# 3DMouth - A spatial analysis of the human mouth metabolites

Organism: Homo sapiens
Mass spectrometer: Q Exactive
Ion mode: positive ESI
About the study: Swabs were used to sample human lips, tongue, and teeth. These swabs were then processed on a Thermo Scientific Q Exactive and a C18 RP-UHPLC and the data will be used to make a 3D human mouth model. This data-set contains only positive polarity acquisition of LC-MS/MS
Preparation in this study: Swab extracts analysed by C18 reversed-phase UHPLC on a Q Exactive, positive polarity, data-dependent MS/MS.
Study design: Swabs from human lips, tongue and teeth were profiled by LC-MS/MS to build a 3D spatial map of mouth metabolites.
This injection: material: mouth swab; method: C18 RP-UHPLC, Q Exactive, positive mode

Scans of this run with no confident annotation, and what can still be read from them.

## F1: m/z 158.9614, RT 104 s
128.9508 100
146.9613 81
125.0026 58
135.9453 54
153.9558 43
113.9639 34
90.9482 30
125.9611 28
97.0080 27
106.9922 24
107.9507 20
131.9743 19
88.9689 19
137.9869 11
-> Likely inorganic or metal-containing ion. (p = 0.80)

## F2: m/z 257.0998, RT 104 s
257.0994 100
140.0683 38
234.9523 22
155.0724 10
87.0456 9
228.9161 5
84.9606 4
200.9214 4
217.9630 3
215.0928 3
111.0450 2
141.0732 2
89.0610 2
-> Ion formula C10H18NaO6+; adduct and structure open. This ion alone may not settle the call.

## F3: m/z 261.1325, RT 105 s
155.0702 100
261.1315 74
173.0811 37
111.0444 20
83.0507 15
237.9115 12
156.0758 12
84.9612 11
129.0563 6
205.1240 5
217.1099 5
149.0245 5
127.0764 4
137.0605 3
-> Likely magnesium adduct ion: MgC12H19N3O2+. (p = 0.65)

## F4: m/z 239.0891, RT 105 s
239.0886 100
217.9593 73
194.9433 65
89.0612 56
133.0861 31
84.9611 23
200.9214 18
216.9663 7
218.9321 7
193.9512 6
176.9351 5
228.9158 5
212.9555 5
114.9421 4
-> Ion formula probably C10H16NaO5+. This ion alone may not settle the call.

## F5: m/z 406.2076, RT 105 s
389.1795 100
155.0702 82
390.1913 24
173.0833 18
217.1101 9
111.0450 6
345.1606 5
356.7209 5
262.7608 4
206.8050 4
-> [M+NH4]+ of C18H28O9; a weak lead is 1,4,7,14,17-pentaoxacyclotricosane-8,13,18,23-tetrone, O=C1CCCCC(=O)OCCOC(=O)CCCCC(=O)OCCOCCO1 or something close to it. Class: Carboxylic acids and derivatives. (p = 0.53).
Fragment ions: 111.0450 = C6H7O2+; 155.0702 = C8H11O3+; 173.0833 = C8H13O4+; 389.1795 = C18H29O9+
Structure candidates for C18H28O9 [M+NH4]+, most likely first: 1,4,7,14,17-pentaoxacyclotricosane-8,13,18,23-tetrone, O=C1CCCCC(=O)OCCOC(=O)CCCCC(=O)OCCOCCO1: 0.38; not listed: 0.62

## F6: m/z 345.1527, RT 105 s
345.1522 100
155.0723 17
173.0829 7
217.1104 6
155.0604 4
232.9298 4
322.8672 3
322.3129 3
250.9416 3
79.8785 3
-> Tentatively bis[2-(2-hydroxyethoxy)ethyl] hexanedioate, O=C(CCCCC(=O)OCCOCCO)OCCOCCO (C14H26O8, [M+Na]+). This ion alone may not settle the call. (p = 0.56).
Fragment ions: 155.0723 = C8H11O3+; 173.0829 = C8H13O4+; 217.1104 = C10H17O5+; 345.1522 = precursor

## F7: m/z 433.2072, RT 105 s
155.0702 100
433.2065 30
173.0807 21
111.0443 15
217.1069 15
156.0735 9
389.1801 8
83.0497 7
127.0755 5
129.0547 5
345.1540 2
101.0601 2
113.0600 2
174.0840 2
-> Tentatively 1,4,7,14,17,20-hexaoxacyclohexacosane-8,13,21,26-tetrone, O=C1CCCCC(=O)OCCOCCOC(=O)CCCCC(=O)OCCOCCO1 (C20H32O10, [M+H]+). Class: Carboxylic acids and derivatives. (p = 0.67).
Fragment ions: 83.0497 = C5H7O+; 111.0443 = C6H7O2+; 127.0755 = C7H11O2+; 129.0547 = C6H9O3+; 155.0702 = C8H11O3+; 173.0807 = C8H13O4+; 217.1069 = C10H17O5+; 389.1801 = C18H29O9+; 433.2065 = precursor
Structure candidates for C20H32O10 [M+H]+, most likely first: 1,4,7,14,17,20-hexaoxacyclohexacosane-8,13,21,26-tetrone, O=C1CCCCC(=O)OCCOCCOC(=O)CCCCC(=O)OCCOCCO1: 0.67; not listed: 0.33

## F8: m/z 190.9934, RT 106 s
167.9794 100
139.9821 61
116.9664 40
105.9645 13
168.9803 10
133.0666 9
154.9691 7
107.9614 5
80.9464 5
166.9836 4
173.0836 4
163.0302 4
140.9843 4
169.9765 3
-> Likely inorganic or metal-containing ion. (p = 0.80)

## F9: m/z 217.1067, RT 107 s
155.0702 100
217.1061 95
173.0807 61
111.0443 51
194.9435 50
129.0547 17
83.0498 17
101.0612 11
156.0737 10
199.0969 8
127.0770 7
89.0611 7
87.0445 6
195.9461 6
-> Ion formula probably C10H17O5+. This scan alone may not settle the call. (p = 0.88).
Fragment ions: 83.0498 = C5H7O+; 87.0445 = C4H7O2+; 89.0611 = C4H9O2+; 101.0612 = C5H9O2+; 111.0443 = C6H7O2+; 127.0770 = C7H11O2+; 129.0547 = C6H9O3+; 155.0702 = C8H11O3+; 173.0807 = C8H13O4+; 199.0969 = C10H15O4+; 217.1061 = precursor

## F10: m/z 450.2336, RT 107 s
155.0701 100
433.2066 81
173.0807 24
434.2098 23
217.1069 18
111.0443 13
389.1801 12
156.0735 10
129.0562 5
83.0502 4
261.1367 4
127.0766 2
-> [M+NH4]+ of C20H32O10, probably 1,4,7,14,17,20-hexaoxacyclohexacosane-8,13,21,26-tetrone, O=C1CCCCC(=O)OCCOCCOC(=O)CCCCC(=O)OCCOCCO1. Class: Carboxylic acids and derivatives. (p = 0.74).
Fragment ions: 111.0443 = C6H7O2+; 129.0562 = C6H9O3+; 155.0701 = C8H11O3+; 173.0807 = C8H13O4+; 217.1069 = C10H17O5+; 389.1801 = C18H29O9+; 433.2066 = C20H33O10+
Structure candidates for C20H32O10 [M+NH4]+, most likely first: 1,4,7,14,17,20-hexaoxacyclohexacosane-8,13,21,26-tetrone, O=C1CCCCC(=O)OCCOCCOC(=O)CCCCC(=O)OCCOCCO1: 0.74; not listed: 0.26

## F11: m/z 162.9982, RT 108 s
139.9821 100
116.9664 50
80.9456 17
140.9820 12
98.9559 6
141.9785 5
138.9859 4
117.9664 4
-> Likely inorganic or metal-containing ion. (p = 0.80)

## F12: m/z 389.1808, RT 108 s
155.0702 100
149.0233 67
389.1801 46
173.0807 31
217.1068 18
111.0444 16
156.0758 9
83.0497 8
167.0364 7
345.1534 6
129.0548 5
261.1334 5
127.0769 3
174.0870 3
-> Tentatively 1,4,7,14,17-pentaoxacyclotricosane-8,13,18,23-tetrone, O=C1CCCCC(=O)OCCOC(=O)CCCCC(=O)OCCOCCO1 (C18H28O9, [M+H]+). (p = 0.65).
Fragment ions: 83.0497 = C5H7O+; 111.0444 = C6H7O2+; 129.0548 = C6H9O3+; 149.0233 = C8H5O3+; 155.0702 = C8H11O3+; 167.0364 = C8H7O4+; 173.0807 = C8H13O4+; 217.1068 = C10H17O5+; 261.1334 = C12H21O6+; 345.1534 = C16H25O8+; 389.1801 = precursor
Structure candidates for C18H28O9 [M+H]+, most likely first: 1,4,7,14,17-pentaoxacyclotricosane-8,13,18,23-tetrone, O=C1CCCCC(=O)OCCOC(=O)CCCCC(=O)OCCOCCO1: 0.65; not listed: 0.35

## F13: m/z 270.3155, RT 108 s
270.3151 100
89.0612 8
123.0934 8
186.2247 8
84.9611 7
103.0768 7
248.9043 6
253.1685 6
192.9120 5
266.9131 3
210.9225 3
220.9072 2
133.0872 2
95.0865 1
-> Ion formula probably C18H40N+. This scan alone may not settle the call.

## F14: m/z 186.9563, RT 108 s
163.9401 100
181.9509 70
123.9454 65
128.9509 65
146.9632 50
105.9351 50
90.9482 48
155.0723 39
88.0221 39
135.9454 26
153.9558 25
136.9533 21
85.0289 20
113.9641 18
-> Likely inorganic or metal-containing ion. (p = 0.80)

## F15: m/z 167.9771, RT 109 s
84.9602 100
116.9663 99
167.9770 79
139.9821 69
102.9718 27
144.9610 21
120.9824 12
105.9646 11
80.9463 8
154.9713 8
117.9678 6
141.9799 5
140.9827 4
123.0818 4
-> Likely inorganic or metal-containing ion. (p = 0.80)

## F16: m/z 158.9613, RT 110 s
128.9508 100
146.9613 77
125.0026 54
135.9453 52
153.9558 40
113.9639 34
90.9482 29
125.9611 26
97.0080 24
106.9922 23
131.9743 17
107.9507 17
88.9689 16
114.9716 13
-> Likely inorganic or metal-containing ion. (p = 0.80)

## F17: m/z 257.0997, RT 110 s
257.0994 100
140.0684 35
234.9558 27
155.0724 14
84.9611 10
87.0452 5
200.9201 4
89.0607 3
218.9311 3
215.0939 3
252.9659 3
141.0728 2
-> Ion formula probably C10H18NaO6+. This ion alone may not settle the call.

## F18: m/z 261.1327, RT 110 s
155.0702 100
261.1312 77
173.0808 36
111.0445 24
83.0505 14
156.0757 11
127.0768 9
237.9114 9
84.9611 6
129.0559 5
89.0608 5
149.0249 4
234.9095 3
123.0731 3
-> Likely magnesium adduct ion: MgC12H19N3O2+. (p = 0.65)

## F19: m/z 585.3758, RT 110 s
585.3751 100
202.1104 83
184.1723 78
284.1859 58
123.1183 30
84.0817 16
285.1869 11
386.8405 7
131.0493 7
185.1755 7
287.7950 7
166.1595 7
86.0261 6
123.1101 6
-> Ion formula probably C30H53N2O9+. This scan alone may not settle the call. (p = 0.70).
Fragment ions: 84.0817 = C5H10N+; 123.1183 = C9H15+; 131.0493 = C9H7O+; 166.1595 = C11H20N+; 184.1723 = C11H22NO+; 284.1859 = C15H26NO4+; 585.3751 = precursor

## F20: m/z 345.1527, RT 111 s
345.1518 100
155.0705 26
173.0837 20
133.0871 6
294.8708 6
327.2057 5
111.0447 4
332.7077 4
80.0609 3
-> Ion formula probably C14H26NaO8+. This ion alone may not settle the call. (p = 0.87).
Fragment ions: 111.0447 = C6H7O2+; 133.0871 = C6H13O3+; 155.0705 = C8H11O3+; 345.1518 = precursor

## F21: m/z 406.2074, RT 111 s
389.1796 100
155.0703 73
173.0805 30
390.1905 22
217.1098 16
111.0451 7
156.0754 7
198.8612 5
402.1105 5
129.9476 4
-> [M+NH4]+ of C18H28O9; a weak lead is 1,4,7,14,17-pentaoxacyclotricosane-8,13,18,23-tetrone, O=C1CCCCC(=O)OCCOC(=O)CCCCC(=O)OCCOCCO1 or something close to it. Class: Carboxylic acids and derivatives. (p = 0.53).
Fragment ions: 111.0451 = C6H7O2+; 155.0703 = C8H11O3+; 173.0805 = C8H13O4+; 217.1098 = C10H17O5+; 389.1796 = C18H29O9+
Structure candidates for C18H28O9 [M+NH4]+, most likely first: 1,4,7,14,17-pentaoxacyclotricosane-8,13,18,23-tetrone, O=C1CCCCC(=O)OCCOC(=O)CCCCC(=O)OCCOCCO1: 0.38; not listed: 0.62

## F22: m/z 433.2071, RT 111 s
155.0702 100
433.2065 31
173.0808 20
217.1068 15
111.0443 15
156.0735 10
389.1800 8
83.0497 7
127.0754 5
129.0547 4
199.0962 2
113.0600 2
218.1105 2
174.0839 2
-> Tentatively 1,4,7,14,17,20-hexaoxacyclohexacosane-8,13,21,26-tetrone, O=C1CCCCC(=O)OCCOCCOC(=O)CCCCC(=O)OCCOCCO1 (C20H32O10, [M+H]+). Class: Carboxylic acids and derivatives. (p = 0.67).
Fragment ions: 83.0497 = C5H7O+; 111.0443 = C6H7O2+; 127.0754 = C7H11O2+; 129.0547 = C6H9O3+; 155.0702 = C8H11O3+; 173.0808 = C8H13O4+; 217.1068 = C10H17O5+; 389.1800 = C18H29O9+; 433.2065 = precursor
Structure candidates for C20H32O10 [M+H]+, most likely first: 1,4,7,14,17,20-hexaoxacyclohexacosane-8,13,21,26-tetrone, O=C1CCCCC(=O)OCCOCCOC(=O)CCCCC(=O)OCCOCCO1: 0.67; not listed: 0.33

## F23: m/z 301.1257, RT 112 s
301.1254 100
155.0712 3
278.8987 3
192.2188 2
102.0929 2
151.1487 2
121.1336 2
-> Ion formula probably C13H18N4NaO3+. This ion alone may not settle the call.

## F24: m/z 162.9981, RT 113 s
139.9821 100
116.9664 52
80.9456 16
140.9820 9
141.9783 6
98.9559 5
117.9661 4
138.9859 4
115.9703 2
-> Likely inorganic or metal-containing ion. (p = 0.80)

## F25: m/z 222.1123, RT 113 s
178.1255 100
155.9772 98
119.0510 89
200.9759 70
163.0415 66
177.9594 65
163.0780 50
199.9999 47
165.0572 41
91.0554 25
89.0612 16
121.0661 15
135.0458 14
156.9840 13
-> Low-mass fragments fit 91.0554 C7H7+, 89.0612 C4H9O2+. Possible markers: 91.0554 (benzyl or tropylium), 89.0612 (polyethylene glycol unit). No confident formula. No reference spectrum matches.

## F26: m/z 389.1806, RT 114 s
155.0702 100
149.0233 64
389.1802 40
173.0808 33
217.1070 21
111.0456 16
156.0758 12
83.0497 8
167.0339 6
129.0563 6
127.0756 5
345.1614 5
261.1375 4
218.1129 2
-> Tentatively 1,4,7,14,17-pentaoxacyclotricosane-8,13,18,23-tetrone, O=C1CCCCC(=O)OCCOC(=O)CCCCC(=O)OCCOCCO1 (C18H28O9, [M+H]+). (p = 0.65).
Fragment ions: 83.0497 = C5H7O+; 111.0456 = C6H7O2+; 127.0756 = C7H11O2+; 129.0563 = C6H9O3+; 149.0233 = C8H5O3+; 155.0702 = C8H11O3+; 167.0339 = C8H7O4+; 173.0808 = C8H13O4+; 217.1070 = C10H17O5+; 389.1802 = precursor
Structure candidates for C18H28O9 [M+H]+, most likely first: 1,4,7,14,17-pentaoxacyclotricosane-8,13,18,23-tetrone, O=C1CCCCC(=O)OCCOC(=O)CCCCC(=O)OCCOCCO1: 0.65; not listed: 0.35

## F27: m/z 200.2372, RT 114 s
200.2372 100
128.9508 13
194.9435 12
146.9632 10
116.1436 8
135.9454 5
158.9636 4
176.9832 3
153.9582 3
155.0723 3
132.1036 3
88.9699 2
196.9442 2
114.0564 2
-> Likely inorganic or metal-containing ion. (p = 0.80)

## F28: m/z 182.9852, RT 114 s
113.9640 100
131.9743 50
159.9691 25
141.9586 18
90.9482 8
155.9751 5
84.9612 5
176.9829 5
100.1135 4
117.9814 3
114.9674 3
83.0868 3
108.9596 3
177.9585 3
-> Likely inorganic or metal-containing ion. (p = 0.80)

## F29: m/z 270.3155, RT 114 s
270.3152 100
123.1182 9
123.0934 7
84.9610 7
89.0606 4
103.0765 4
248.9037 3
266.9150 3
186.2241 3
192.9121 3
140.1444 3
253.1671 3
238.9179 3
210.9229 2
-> Ion formula C18H40N+; adduct and structure open. This scan alone may not settle the call.
